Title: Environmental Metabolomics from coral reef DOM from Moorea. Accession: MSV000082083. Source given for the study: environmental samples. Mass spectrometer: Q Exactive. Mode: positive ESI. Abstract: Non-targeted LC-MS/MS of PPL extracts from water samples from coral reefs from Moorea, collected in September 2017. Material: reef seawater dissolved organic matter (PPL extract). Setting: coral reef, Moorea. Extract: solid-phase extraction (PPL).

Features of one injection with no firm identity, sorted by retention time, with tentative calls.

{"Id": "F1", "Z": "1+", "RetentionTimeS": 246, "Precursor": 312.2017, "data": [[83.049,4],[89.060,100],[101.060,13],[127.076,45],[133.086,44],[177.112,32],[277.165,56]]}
Small ions: 133.086 C6H13O3+, 101.060 C5H9O2+, 89.060 C4H9O2+. Formula: undetermined. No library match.

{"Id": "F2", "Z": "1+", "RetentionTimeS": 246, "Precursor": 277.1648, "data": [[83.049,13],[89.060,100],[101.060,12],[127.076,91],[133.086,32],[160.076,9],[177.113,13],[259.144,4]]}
Small ions: 133.086 C6H13O3+, 127.076 C7H11O2+, 101.060 C5H9O2+, 89.060 C4H9O2+, 83.049 C5H7O+. Formula: undetermined. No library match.

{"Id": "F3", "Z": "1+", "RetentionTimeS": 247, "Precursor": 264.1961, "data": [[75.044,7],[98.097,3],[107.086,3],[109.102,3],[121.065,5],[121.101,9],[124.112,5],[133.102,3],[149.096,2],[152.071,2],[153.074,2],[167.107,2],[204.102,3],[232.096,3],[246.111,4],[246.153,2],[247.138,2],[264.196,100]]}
Small ions: 167.107 C10H15O2+, 152.071 C8H10NO2+, 149.096 C10H13O+, 133.102 C10H13+, 124.112 C8H14N+, 121.101 C9H13+, 121.065 C8H9O+, 109.102 C8H13+, 107.086 C8H11+, 98.097 C6H12N+, 75.044 C3H7O2+. Formula: undetermined. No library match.

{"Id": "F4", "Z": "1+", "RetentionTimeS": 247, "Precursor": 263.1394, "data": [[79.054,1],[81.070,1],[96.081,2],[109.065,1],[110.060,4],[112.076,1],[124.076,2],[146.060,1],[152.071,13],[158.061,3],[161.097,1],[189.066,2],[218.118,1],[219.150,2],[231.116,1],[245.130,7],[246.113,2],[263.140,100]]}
Small ions: 152.071 C8H10NO2+, 124.076 C7H10NO+, 112.076 C6H10NO+, 110.060 C6H8NO+, 109.065 C7H9O+, 96.081 C6H10N+, 81.070 C6H9+, 79.054 C6H7+. Formula: undetermined. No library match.

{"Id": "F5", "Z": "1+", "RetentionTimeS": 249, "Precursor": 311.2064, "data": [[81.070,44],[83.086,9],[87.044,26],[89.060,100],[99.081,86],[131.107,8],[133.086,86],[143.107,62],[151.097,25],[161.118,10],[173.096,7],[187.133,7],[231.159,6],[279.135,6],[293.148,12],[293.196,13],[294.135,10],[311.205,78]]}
Small ions: 161.118 C8H17O3+, 151.097 C6H15O4+, 133.086 C6H13O3+, 131.107 C7H15O2+, 99.081 C6H11O+, 89.060 C4H9O2+, 87.044 C4H7O2+, 83.086 C6H11+, 81.070 C6H9+. Formula: undetermined. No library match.

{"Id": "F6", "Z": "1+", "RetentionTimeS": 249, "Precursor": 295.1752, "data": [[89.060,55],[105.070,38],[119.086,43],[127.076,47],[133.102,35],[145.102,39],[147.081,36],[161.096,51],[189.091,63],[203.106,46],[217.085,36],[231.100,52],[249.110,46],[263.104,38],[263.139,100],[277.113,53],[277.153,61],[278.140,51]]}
Small ions: 89.060 C4H9O2+. Formula: undetermined. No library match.

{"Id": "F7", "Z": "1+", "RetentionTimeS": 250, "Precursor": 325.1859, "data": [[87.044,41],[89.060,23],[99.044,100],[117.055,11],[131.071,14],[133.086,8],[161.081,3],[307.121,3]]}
Small ions: 133.086 C6H13O3+, 131.071 C6H11O3+, 117.055 C5H9O3+, 99.044 C5H7O2+, 89.060 C4H9O2+, 87.044 C4H7O2+. Formula: undetermined. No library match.

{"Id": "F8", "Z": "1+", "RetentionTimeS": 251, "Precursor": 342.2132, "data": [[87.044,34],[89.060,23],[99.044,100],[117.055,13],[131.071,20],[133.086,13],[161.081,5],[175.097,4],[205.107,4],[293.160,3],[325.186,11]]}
Small ions: 133.086 C6H13O3+, 131.071 C6H11O3+, 117.055 C5H9O3+, 99.044 C5H7O2+, 89.060 C4H9O2+, 87.044 C4H7O2+. Formula: undetermined. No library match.

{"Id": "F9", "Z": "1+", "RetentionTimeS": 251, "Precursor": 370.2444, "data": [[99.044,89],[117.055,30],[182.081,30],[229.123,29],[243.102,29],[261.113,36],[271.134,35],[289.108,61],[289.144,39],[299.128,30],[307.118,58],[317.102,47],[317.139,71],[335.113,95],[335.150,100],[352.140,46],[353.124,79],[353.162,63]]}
Small ions: 117.055 C5H9O3+, 99.044 C5H7O2+. Formula: undetermined. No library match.

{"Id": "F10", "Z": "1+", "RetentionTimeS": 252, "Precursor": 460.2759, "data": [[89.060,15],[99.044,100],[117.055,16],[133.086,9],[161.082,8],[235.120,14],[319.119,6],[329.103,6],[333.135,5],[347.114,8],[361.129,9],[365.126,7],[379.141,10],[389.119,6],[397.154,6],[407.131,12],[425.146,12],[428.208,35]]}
Small ions: 133.086 C6H13O3+, 117.055 C5H9O3+, 99.044 C5H7O2+, 89.060 C4H9O2+. Formula: undetermined. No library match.

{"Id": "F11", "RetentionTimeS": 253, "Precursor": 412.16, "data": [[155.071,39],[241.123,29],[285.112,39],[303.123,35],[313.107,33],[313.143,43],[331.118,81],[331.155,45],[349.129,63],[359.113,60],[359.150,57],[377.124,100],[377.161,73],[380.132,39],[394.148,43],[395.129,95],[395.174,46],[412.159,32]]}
Small ions: 155.071 C8H11O3+. Formula: undetermined. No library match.

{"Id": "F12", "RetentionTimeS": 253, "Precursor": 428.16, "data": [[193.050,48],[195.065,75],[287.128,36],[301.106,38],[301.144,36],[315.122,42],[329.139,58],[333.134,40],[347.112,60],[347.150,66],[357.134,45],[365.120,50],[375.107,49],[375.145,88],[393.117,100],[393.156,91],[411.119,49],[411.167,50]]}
Likely metal adduct ion.

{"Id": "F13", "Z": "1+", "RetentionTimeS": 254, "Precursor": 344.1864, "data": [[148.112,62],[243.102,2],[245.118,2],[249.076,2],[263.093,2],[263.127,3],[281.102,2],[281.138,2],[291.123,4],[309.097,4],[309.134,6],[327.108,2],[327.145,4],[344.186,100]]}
Small ions: 148.112 C10H14N+. Formula: undetermined. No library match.

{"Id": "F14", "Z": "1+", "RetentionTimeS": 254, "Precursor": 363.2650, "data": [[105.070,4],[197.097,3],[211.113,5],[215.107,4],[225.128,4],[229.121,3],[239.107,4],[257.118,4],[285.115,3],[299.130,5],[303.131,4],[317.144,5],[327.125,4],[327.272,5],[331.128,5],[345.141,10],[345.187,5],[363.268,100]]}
Small ions: 105.070 C8H9+. Formula: undetermined. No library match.

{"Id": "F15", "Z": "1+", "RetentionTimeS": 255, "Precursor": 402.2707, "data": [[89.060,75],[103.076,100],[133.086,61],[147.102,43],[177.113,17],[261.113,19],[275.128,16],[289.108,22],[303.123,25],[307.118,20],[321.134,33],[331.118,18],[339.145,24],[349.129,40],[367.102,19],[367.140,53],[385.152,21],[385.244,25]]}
Small ions: 147.102 C7H15O3+, 133.086 C6H13O3+, 103.076 C5H11O2+, 89.060 C4H9O2+. Formula: undetermined. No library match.

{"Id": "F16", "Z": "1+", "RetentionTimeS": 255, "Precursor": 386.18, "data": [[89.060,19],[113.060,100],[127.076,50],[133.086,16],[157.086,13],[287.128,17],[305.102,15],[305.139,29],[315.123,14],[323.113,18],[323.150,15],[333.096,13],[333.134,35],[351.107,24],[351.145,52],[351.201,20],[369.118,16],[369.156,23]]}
Small ions: 157.086 C8H13O3+, 133.086 C6H13O3+, 127.076 C7H11O2+, 113.060 C6H9O2+, 89.060 C4H9O2+. Formula: undetermined. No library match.

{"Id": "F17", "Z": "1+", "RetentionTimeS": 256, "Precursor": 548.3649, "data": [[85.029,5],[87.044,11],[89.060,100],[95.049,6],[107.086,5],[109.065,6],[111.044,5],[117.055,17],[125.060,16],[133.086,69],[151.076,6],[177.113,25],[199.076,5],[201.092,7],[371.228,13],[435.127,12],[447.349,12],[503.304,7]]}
Small ions: 151.076 C9H11O2+, 133.086 C6H13O3+, 125.060 C7H9O2+, 117.055 C5H9O3+, 111.044 C6H7O2+, 109.065 C7H9O+, 107.086 C8H11+, 95.049 C6H7O+, 89.060 C4H9O2+, 87.044 C4H7O2+, 85.029 C4H5O2+. Formula: undetermined. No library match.

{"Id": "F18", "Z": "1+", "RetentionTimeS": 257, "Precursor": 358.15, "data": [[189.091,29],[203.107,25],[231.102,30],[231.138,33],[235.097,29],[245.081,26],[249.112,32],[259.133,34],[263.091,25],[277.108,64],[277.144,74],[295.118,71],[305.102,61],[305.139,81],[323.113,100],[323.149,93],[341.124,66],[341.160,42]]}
Formula: undetermined. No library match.

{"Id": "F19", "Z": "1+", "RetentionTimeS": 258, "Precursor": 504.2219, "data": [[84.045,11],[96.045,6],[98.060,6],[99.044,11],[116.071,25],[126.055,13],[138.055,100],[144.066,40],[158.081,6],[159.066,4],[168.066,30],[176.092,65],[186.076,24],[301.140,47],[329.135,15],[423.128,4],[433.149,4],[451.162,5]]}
Small ions: 168.066 C8H10NO3+, 158.081 C7H12NO3+, 144.066 C6H10NO3+, 138.055 C7H8NO2+, 126.055 C6H8NO2+, 116.071 C5H10NO2+, 99.044 C5H7O2+, 98.060 C5H8NO+, 96.045 C5H6NO+, 84.045 C4H6NO+. Formula: undetermined. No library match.

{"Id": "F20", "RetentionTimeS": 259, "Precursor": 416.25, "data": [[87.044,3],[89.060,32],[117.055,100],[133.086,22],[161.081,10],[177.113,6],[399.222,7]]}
Small ions: 161.081 C7H13O4+, 133.086 C6H13O3+, 117.055 C5H9O3+, 89.060 C4H9O2+. Formula: undetermined. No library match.

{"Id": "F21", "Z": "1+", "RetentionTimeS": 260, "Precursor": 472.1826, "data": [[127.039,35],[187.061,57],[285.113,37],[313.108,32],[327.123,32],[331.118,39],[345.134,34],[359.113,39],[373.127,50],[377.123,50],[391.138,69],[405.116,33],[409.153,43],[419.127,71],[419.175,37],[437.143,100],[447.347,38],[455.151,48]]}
Small ions: 127.039 C6H7O3+. Formula: undetermined. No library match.

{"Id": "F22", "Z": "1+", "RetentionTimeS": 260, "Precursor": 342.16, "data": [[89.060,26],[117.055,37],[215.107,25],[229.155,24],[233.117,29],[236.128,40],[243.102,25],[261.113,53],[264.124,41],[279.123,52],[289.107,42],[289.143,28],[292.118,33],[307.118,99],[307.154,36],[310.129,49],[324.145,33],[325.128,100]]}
Likely calcium adduct ion: CaC15H28NO5+.

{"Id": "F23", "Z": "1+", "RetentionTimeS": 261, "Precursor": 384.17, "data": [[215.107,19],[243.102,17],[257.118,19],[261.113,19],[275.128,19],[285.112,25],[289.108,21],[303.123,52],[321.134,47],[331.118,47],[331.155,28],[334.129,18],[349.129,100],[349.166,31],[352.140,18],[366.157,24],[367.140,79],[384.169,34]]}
Likely metal adduct ion.

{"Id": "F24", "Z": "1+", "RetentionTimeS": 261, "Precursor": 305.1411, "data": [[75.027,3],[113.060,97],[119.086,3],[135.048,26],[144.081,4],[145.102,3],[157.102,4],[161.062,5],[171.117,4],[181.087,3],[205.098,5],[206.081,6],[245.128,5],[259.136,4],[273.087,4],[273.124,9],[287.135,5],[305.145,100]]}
Small ions: 113.060 C6H9O2+. Formula: undetermined. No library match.

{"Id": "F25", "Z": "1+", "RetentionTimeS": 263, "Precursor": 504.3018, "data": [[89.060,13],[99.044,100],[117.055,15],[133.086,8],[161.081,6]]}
Small ions: 161.081 C7H13O4+, 133.086 C6H13O3+, 117.055 C5H9O3+, 99.044 C5H7O2+, 89.060 C4H9O2+. Formula: undetermined. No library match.
